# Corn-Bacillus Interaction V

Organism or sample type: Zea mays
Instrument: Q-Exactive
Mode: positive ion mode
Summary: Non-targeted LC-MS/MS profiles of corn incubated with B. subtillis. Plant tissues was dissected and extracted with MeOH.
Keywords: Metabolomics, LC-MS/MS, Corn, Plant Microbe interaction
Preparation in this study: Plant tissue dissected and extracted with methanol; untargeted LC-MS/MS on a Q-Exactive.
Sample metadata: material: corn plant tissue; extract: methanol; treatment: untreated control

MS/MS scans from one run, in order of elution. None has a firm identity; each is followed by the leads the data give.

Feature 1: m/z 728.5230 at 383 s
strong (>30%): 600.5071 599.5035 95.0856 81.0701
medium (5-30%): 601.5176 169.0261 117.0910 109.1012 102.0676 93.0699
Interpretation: [M+NH4]+ of C40H71O8P; probably CCCCCC=CCC=CCCCCCCCC(=O)OCC(COP(=O)(O)OC)OC(=O)CCCCCCCC=CCC=CCCCCC or a near isomer. Confidence 0.70.
Assigned peaks: m/z 601.5176 C39H69O4+; m/z 599.5035 C39H67O4+; m/z 169.0261 C4H10O5P+; m/z 117.0910 C6H13O2+; m/z 109.1012 C8H13+; m/z 95.0856 C7H11+; m/z 93.0699 C7H9+; m/z 81.0701 C6H9+
Chance of each structure for C40H71O8P [M+NH4]+: CCCCCC=CCC=CCCCCCCCC(=O)OCC(COP(=O)(O)OC)OC(=O)CCCCCCCC=CCC=CCCCCC, p=70%; CCC=CCC=CCC=CCCCCCCCCCC(=O)OC(COC(=O)CCCCCCCC=CCCCCCC)COP(=O)(O)OC, p=3%; none of these, p=27%

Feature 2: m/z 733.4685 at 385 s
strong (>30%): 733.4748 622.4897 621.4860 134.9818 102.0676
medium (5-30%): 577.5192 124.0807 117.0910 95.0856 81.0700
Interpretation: Low-mass fragments fit 95.0856 C7H11+, 81.0700 C6H9+.

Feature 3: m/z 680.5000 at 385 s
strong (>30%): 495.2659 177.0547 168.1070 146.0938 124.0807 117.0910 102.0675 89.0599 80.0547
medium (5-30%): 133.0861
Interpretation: Low-mass fragments fit 89.0599 C4H9O2+. Often a marker: 89.0599 (polyethylene glycol unit); isomers are possible.

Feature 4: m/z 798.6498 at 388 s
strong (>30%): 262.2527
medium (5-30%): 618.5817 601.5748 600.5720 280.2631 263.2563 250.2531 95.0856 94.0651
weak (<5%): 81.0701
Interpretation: Tentatively the lipid HexCer 40:2;O3 (C46H87NO9, [M+H]+). Confidence 0.50.
Assigned peaks: m/z 618.5817 C40H76NO3+; m/z 600.5720 C40H74NO2+; m/z 280.2631 C18H34NO+; m/z 262.2527 C18H32N+; m/z 250.2531 C17H32N+; m/z 95.0856 C7H11+; m/z 94.0651 C6H8N+; m/z 81.0701 C6H9+

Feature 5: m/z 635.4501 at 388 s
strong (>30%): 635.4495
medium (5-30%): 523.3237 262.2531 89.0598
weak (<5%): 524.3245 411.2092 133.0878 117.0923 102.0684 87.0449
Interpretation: Tentative composition C35H64NaO8+. A better scan would help confirm this.

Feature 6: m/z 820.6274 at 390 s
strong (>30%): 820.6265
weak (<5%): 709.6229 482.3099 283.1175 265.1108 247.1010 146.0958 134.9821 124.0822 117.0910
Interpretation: Tentative composition C48H87NO7P+. A better scan would help confirm this.

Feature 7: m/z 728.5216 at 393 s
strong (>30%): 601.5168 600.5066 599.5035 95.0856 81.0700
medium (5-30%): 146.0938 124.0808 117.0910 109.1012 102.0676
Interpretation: Tentative composition C40H75NO8P+. Confidence 0.79.
Assigned peaks: m/z 601.5168 C39H69O4+; m/z 599.5035 C39H67O4+; m/z 117.0910 C6H13O2+; m/z 109.1012 C8H13+; m/z 95.0856 C7H11+; m/z 81.0700 C6H9+
Chance of each structure for C40H71O8P [M+NH4]+: CCCCCC=CCC=CCCCCCCCC(=O)OCC(COP(=O)(O)OC)OC(=O)CCCCCCCC=CCC=CCCCCC, p=13%; none of these, p=87%

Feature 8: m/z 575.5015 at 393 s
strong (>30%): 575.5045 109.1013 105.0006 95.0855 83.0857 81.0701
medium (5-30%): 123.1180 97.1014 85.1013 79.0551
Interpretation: Tentative composition C37H67O4+. This spectrum alone may not be enough to confirm it. Confidence 0.53.
Assigned peaks: m/z 575.5045 C37H67O4+ precursor; m/z 109.1013 C8H13+; m/z 97.1014 C7H13+; m/z 95.0855 C7H11+; m/z 85.1013 C6H13+; m/z 83.0857 C6H11+; m/z 81.0701 C6H9+; m/z 79.0551 C6H7+
